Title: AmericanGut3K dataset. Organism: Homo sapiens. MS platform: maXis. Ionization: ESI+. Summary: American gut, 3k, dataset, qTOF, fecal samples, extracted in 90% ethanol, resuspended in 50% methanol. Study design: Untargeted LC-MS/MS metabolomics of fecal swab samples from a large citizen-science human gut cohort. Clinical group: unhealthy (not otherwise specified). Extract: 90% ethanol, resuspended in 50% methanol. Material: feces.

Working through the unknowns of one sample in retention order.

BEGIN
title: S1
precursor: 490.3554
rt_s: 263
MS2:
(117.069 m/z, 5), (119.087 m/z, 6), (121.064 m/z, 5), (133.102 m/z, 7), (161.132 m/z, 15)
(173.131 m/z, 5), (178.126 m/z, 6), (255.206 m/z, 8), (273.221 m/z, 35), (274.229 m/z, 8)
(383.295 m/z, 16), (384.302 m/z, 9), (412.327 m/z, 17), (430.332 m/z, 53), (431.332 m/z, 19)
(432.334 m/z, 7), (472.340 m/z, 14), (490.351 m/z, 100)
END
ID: Likely formula C29H47NO5 ([M+H]+, ion C29H48NO5+). Estimated probability 0.90.
Peaks:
  117.069 C9H9+
  121.064 C8H9O+
  161.132 C12H17+
  173.131 C13H17+
  273.221 C19H29O+
  274.229 C19H30O+•
  384.302 C26H40O2+•
  430.332 C27H44NO3+ (loss of C2H4O2)
  472.340 C29H46NO4+ (loss of H2O)
  490.351 C29H48NO5+ precursor
Candidates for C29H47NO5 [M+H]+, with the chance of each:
  CC(=O)OC1CC(CO)CNC12OC1CC3C4CCC5CC(O)CCC5(C)C4CCC3(C)C1C2C (in silico) 15%
  CC(=O)OC1CCC2(C)C(CCC3C2CCC2(C)C3CC3OC4(NCC(CO)CC4O)C(C)C32)C1 (in silico) 3%
  none of these 82%

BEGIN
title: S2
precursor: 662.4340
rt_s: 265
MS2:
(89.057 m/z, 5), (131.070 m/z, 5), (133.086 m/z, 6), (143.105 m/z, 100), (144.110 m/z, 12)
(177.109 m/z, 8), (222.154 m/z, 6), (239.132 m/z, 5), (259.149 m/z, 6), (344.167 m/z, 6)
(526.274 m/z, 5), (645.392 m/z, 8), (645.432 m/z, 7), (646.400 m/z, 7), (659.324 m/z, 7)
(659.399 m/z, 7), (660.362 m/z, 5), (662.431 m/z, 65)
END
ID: Ion formula C30H64NO14+; adduct and structure open. A better scan would help confirm this. Estimated probability 0.92.
Peaks:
  131.070 C6H11O3+
  133.086 C6H13O3+
  143.105 C8H15O2+
  344.167 C16H26NO7+
  646.400 C29H60NO14+ (loss of CH4)
  662.431 C30H64NO14+ precursor

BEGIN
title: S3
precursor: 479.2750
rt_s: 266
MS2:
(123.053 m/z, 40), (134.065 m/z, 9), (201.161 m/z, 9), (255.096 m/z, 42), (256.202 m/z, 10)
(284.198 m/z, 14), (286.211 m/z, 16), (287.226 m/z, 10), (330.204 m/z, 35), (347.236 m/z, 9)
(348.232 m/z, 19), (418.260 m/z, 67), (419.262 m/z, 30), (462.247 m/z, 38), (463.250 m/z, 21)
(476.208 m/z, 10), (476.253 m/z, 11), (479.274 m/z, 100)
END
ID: Tentative composition C25H39N2O7+. Estimated probability 0.71.
Peaks:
  201.161 C15H21+
  255.096 C11H15N2O5+
  284.198 C19H26NO+ (loss of C6H13NO6)
  330.204 C20H28NO3+ (loss of C5H11NO4)
  348.232 C24H30NO+ (loss of CH9NO6)
  418.260 C24H36NO5+ (loss of CH3NO2)
  462.247 C25H36NO7+ (loss of NH3)
  479.274 C25H39N2O7+ precursor

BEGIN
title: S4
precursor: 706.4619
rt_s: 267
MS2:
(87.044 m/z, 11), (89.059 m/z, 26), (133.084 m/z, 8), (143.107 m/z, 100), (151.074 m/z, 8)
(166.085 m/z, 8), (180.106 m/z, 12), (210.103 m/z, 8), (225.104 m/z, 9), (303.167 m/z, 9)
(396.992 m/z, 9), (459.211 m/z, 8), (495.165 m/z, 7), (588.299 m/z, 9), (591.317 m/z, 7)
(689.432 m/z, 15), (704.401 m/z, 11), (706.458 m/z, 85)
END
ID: Tentative composition C32H68NO15+. A better scan would help confirm this. Estimated probability 0.77.
Peaks:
  87.044 C4H7O2+
  89.059 C4H9O2+
  133.084 C6H13O3+
  143.107 C8H15O2+
  151.074 C9H11O2+
  166.085 C9H12NO2+
  591.317 C25H51O15+ (loss of C7H17N)
  689.432 C32H65O15+ (loss of NH3)
  706.458 C32H68NO15+ precursor

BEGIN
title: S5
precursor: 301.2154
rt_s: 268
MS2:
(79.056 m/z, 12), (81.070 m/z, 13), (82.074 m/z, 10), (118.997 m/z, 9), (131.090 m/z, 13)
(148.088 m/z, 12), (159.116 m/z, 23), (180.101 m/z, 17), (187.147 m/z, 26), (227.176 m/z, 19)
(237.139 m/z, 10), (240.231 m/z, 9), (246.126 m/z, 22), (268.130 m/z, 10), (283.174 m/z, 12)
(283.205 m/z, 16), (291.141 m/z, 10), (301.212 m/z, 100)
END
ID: Ion formula C20H29O2+; adduct and structure open.

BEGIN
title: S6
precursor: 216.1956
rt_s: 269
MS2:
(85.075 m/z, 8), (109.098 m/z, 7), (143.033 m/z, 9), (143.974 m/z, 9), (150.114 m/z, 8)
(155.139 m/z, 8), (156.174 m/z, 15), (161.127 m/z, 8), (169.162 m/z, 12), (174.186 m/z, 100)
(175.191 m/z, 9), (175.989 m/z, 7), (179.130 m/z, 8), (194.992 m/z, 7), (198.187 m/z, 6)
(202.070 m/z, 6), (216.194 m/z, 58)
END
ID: Ion formula C12H26NO2+; adduct and structure open. A better scan would help confirm this.

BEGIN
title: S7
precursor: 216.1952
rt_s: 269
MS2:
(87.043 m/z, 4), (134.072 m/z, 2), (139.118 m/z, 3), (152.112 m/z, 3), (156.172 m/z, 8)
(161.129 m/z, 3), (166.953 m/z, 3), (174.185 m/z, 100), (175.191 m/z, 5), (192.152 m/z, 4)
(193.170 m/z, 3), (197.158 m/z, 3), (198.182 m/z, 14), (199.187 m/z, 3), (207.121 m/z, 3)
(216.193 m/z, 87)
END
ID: Likely formula C12H25NO2 ([M+H]+, ion C12H26NO2+). A better scan would help confirm this. Estimated probability 0.80.
Peaks:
  174.185 C10H24NO+ (loss of C2H2O)
  216.193 C12H26NO2+ precursor

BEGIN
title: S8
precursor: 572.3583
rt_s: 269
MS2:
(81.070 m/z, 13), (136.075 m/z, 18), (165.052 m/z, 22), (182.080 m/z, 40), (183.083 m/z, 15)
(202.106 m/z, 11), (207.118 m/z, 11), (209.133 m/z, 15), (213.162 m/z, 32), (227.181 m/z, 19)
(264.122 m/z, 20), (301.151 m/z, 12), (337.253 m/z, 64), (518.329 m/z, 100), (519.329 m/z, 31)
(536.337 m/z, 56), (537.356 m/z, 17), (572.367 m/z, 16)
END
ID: Ion formula C33H50NO7+; adduct and structure open. Estimated probability 1.00.
Peaks:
  81.070 C6H9+
  136.075 C8H10NO+
  182.080 C9H12NO3+
  202.106 C9H16NO4+
  209.133 C16H17+
  213.162 C16H21+
  264.122 C14H18NO4+
  301.151 C14H23NO6+•
  519.329 C30H47O7+ (loss of C3H3N)
  536.337 C33H46NO5+ (loss of 2 H2O)

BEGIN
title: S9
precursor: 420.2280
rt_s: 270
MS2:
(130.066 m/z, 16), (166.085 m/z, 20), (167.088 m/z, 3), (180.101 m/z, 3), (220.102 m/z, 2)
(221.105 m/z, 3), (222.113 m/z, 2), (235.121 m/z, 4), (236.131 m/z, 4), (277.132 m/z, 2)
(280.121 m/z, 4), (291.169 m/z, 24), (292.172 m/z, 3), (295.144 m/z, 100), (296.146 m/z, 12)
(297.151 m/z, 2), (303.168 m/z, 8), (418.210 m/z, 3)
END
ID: Tentative composition C25H30N3O3+. Estimated probability 0.61.
Peaks:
  166.085 C9H12NO2+
  235.121 C16H15N2+ (loss of C9H15NO3)
  291.169 C16H23N2O3+ (loss of C9H7N)
  295.144 C18H19N2O2+ (loss of C7H11NO)
  303.168 C17H23N2O3+ (loss of C8H7N)

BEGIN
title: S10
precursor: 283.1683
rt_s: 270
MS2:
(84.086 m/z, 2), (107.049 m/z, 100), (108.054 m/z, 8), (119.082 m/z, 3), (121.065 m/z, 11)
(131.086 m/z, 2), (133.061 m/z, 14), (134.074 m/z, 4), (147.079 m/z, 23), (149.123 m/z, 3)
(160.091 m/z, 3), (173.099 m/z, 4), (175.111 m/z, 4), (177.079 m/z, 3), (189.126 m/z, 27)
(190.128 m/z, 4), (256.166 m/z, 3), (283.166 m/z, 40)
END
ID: Likely formula C19H22O2 ([M+H]+, ion C19H23O2+). A better scan would help confirm this. Estimated probability 0.76.
Peaks:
  107.049 C7H7O+ (loss of C12H16O)
  121.065 C8H9O+ (loss of C11H14O)
  147.079 C10H11O+ (loss of C9H12O)
  175.111 C12H15O+ (loss of C7H8O)
  189.126 C13H17O+ (loss of C6H6O)
  283.166 C19H23O2+ precursor

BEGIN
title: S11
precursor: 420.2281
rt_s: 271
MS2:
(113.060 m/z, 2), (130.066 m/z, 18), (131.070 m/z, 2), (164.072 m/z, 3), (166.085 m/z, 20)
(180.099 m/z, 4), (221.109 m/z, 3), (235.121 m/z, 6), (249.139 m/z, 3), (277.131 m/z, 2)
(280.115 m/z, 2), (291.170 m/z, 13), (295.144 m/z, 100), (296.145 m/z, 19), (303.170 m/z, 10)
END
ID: Tentative composition C25H30N3O3+. Estimated probability 0.61.
Peaks:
  166.085 C9H12NO2+
  235.121 C16H15N2+ (loss of C9H15NO3)
  291.170 C16H23N2O3+ (loss of C9H7N)
  295.144 C18H19N2O2+ (loss of C7H11NO)
  303.170 C17H23N2O3+ (loss of C8H7N)

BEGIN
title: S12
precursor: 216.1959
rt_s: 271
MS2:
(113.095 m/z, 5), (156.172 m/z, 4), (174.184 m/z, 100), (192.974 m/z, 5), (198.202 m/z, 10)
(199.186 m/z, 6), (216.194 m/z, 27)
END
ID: Likely formula C12H25NO2 ([M+H]+, ion C12H26NO2+). A better scan would help confirm this. Estimated probability 0.80.
Peaks:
  113.095 C7H13O+ (loss of C5H13NO)
  174.184 C10H24NO+ (loss of C2H2O)
  216.194 C12H26NO2+ precursor

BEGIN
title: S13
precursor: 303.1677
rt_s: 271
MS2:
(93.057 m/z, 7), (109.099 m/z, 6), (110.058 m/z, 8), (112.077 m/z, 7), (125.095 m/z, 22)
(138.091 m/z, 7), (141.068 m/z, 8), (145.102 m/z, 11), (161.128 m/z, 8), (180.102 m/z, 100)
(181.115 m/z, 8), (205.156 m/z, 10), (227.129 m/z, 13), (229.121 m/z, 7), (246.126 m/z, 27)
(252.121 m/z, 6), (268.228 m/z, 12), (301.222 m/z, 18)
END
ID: Likely formula C17H22N2O3 ([M+H]+, ion C17H23N2O3+). A better scan would help confirm this. Estimated probability 0.76.
Peaks:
  125.095 C8H13O+ (loss of C9H10N2O2)
  138.091 C8H12NO+ (loss of C9H11NO2)
  141.068 C11H9+ (loss of C6H14N2O3)
  161.128 C7H17N2O2+ (loss of C10H6O)
  180.102 C10H14NO2+ (loss of C7H9NO)
  227.129 C15H17NO+•
  229.121 C15H17O2+ (loss of C2H6N2O)
Candidates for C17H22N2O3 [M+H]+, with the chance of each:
  CCC1=C(C)C(=O)NC1=Cc1[nH]c(C)c(CCC(=O)O)c1C 15%
  CCC1=C(CC)C(=Cc2[nH]cc(CCC(=O)O)c2C)NC1=O 3%
  none of these 82%

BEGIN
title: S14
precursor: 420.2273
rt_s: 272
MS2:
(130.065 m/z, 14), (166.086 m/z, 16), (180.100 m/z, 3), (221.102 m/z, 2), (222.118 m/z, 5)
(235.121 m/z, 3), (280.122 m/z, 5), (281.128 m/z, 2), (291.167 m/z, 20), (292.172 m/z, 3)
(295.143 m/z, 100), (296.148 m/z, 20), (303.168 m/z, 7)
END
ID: Tentative composition C25H30N3O3+. Estimated probability 0.61.
Peaks:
  130.065 C9H8N+
  166.086 C9H12NO2+
  291.167 C16H23N2O3+ (loss of C9H7N)
  295.143 C18H19N2O2+ (loss of C7H11NO)
  303.168 C17H23N2O3+ (loss of C8H7N)

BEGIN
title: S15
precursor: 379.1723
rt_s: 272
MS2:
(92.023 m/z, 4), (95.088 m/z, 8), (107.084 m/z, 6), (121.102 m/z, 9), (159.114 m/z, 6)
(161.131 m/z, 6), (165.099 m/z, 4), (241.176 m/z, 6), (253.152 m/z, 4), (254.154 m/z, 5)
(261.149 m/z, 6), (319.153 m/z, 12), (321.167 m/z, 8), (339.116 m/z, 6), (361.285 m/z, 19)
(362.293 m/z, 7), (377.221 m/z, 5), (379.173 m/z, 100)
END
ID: Ion formula C18H28NaO7+; adduct and structure open. A better scan would help confirm this.

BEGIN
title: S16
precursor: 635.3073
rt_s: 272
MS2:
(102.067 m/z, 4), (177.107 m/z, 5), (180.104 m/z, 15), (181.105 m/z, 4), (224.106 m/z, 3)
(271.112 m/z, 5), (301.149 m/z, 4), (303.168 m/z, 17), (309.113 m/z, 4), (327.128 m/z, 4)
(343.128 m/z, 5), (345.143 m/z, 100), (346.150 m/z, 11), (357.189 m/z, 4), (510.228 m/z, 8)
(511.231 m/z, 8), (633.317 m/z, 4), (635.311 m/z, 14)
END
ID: Likely formula C34H42N4O8 ([M+H]+, ion C34H43N4O8+). Estimated probability 0.79.
Peaks:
  301.149 C12H21N4O5+
  303.168 C17H23N2O3+
  343.128 C18H19N2O5+
  345.143 C18H21N2O5+
  346.150 C18H22N2O5+•
  510.228 C32H32NO5+ (loss of C2H11N3O3)
  511.231 C29H35O8+ (loss of C5H8N4)
  635.311 C34H43N4O8+ precursor

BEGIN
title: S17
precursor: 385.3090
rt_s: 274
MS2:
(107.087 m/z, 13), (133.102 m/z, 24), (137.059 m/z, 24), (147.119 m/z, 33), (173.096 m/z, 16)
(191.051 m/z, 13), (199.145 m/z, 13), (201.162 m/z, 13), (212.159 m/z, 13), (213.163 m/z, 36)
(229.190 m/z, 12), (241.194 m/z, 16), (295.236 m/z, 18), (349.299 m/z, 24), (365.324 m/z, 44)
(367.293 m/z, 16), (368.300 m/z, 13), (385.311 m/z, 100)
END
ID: Tentative composition C26H41O2+.

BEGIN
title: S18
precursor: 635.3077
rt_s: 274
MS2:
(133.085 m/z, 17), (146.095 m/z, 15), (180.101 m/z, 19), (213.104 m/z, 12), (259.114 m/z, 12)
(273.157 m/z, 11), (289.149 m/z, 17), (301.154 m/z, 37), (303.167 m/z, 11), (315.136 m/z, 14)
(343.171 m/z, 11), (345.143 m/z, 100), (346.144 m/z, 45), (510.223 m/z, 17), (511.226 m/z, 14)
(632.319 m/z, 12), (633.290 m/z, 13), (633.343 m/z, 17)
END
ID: Likely formula C34H42N4O8 ([M+H]+, ion C34H43N4O8+). Likely class: Tetrapyrroles and derivatives. A better scan would help confirm this. Estimated probability 0.81.
Peaks:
  146.095 C10H12N+
  180.101 C10H14NO2+
  259.114 C7H19N2O8+
  273.157 C16H21N2O2+
  289.149 C11H21N4O5+
  301.154 C17H21N2O3+
  303.167 C17H23N2O3+
  315.136 C22H19O2+
  345.143 C18H21N2O5+
  511.226 C27H33N3O7+•

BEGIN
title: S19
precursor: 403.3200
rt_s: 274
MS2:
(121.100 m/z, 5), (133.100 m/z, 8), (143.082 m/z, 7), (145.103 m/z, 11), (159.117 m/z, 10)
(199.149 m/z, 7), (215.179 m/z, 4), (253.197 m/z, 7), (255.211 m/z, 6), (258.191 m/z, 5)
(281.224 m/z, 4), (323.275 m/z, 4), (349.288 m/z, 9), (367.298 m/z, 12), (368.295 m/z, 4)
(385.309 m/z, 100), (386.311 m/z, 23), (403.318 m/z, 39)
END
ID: Tentatively CC(CCC(O)CCO)C1CCC2C3C(O)CC4CC(O)CCC4(C)C3CC(O)C12C or a related isomer (C26H46O5, [M+H-2H2O]+). Likely class: Steroids and steroid derivatives. Estimated probability 0.64.
Peaks:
  121.100 C9H13+
  133.100 C10H13+
  159.117 C12H15+
  215.179 C16H23+ (loss of C10H20O3)
  255.211 C19H27+ (loss of C7H16O3)
  349.288 C26H37+ (loss of 3 H2O)
  367.298 C26H39O+ (loss of 2 H2O)
  385.309 C26H41O2+ (loss of H2O)
  403.318 C26H43O3+ precursor

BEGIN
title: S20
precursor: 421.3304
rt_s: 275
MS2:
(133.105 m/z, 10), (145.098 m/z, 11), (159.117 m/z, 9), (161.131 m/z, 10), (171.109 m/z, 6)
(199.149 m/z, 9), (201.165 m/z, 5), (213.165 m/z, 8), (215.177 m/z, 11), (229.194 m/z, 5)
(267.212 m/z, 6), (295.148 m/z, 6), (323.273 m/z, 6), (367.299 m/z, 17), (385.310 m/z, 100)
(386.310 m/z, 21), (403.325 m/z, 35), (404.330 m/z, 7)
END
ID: Tentative composition C26H45O4+. A better scan would help confirm this. Estimated probability 0.87.
Peaks:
  161.131 C12H17+
  229.194 C17H25+ (loss of C9H20O4)
  323.273 C24H35+ (loss of C2H10O4)
  367.299 C26H39O+ (loss of 3 H2O)
  385.310 C26H41O2+ (loss of 2 H2O)
Candidates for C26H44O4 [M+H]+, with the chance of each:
  COC(=O)CCC(C)C1CCC2C3C(CCC12C)C1(C)CCC(O)CC1CC3(C)O 11%
  Obeticholic acid, CCC1C(O)C2C3CCC(C(C)CCC(=O)O)C3(C)CCC2C2(C)CCC(O)CC12 8%
  CCOC(=O)CCC(C)C1CCC2C3C(O)CC4CC(O)CCC4(C)C3CCC12C 7%
  none of these 74%

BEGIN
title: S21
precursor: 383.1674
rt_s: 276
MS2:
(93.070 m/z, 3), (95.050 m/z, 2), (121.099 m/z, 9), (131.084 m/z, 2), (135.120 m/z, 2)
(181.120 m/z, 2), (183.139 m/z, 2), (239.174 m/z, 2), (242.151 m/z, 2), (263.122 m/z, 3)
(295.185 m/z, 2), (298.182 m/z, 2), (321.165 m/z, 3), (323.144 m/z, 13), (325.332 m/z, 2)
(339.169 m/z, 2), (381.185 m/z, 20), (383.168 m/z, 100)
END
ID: Tentative composition C17H28NaO8+. A better scan would help confirm this. Estimated probability 0.81.
Peaks:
  93.070 C7H9+
  95.050 C6H7O+
  131.084 C10H11+
  181.120 C9H18NaO2+
  295.185 C15H28NaO4+ (loss of C2O4)
  321.165 C16H26NaO5+ (loss of CH2O3)
  323.144 C15H24NaO6+ (loss of C2H4O2)
  383.168 C17H28NaO8+ precursor

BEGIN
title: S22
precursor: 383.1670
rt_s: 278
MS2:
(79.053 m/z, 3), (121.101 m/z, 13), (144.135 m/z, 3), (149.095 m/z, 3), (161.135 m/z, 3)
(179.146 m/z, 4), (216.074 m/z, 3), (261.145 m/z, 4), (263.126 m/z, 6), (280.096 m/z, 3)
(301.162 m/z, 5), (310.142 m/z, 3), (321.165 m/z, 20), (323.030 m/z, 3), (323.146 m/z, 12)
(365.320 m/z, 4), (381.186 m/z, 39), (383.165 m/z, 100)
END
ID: Likely formula C17H28O8 ([M+Na]+, ion C17H28NaO8+). Estimated probability 0.92.
Peaks:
  79.053 C6H7+
  121.101 C9H13+
  149.095 C10H13O+
  261.145 C14H22NaO3+ (loss of C3H6O5)
  321.165 C16H26NaO5+ (loss of CH2O3)
  323.146 C15H24NaO6+ (loss of C2H4O2)
  383.165 C17H28NaO8+ precursor
Candidates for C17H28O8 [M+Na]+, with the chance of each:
  4,6,8-triacetyloxynonan-2-yl acetate, CC(=O)OC(C)CC(CC(CC(C)OC(C)=O)OC(C)=O)OC(C)=O 24%
  [5-acetyloxy-3,3-bis(2-acetyloxyethyl)pentyl] acetate, CC(=O)OCCC(CCOC(C)=O)(CCOC(C)=O)CCOC(C)=O 23%
  [(2R,3R,4R,5S)-3,4,5-triacetyloxynonan-2-yl] acetate, CCCCC(OC(C)=O)C(OC(C)=O)C(OC(C)=O)C(C)OC(C)=O 8%
  none of these 45%

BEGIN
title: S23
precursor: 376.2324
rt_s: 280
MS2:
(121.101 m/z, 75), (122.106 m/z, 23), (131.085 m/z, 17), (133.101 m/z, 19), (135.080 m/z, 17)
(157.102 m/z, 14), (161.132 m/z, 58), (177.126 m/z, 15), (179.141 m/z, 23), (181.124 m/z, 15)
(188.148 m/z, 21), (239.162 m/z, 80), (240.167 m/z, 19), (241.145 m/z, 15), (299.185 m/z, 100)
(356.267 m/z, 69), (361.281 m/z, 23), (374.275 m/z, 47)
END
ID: Tentative composition C18H34NO7+. Estimated probability 0.57.
Peaks:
  121.101 C9H13+
  131.085 C10H11+
  133.101 C10H13+
  135.080 C9H11O+
  161.132 C12H17+
  177.126 C12H17O+ (loss of C6H17NO6)
  239.162 C14H23O3+ (loss of C4H11NO4)
  241.145 C16H19NO+•
  299.185 C16H27O5+ (loss of C2H7NO2)

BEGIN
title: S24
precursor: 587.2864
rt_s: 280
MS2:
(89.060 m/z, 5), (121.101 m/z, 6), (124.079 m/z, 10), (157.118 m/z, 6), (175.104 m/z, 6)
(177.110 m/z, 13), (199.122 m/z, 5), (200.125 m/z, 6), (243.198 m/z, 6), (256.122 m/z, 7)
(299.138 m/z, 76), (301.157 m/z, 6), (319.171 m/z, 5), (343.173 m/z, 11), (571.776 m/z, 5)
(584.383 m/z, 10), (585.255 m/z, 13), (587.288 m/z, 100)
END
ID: Tentative composition C33H39N4O6+. Estimated probability 0.60.
Peaks:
  121.101 C9H13+
  199.122 C13H15N2+
  299.138 C17H19N2O3+
  301.157 C22H21O+
  343.173 C18H23N4O3+
  587.288 C33H39N4O6+ precursor

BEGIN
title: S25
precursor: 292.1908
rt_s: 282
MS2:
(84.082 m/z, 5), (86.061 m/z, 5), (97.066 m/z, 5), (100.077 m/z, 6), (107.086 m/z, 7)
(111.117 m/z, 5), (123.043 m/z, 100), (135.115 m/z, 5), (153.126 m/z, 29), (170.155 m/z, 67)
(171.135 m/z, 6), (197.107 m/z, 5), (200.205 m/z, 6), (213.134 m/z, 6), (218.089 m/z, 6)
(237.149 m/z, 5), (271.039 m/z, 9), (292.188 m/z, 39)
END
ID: Ion formula C17H26NO3+; adduct and structure open. A better scan would help confirm this. Estimated probability 0.93.
Peaks:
  86.061 C4H8NO+
  107.086 C8H11+ (loss of C9H15NO3)
  111.117 C8H15+ (loss of C9H11NO3)
  123.043 C7H7O2+ (loss of C10H19NO)
  153.126 C10H17O+ (loss of C7H9NO2)
  292.188 C17H26NO3+ precursor
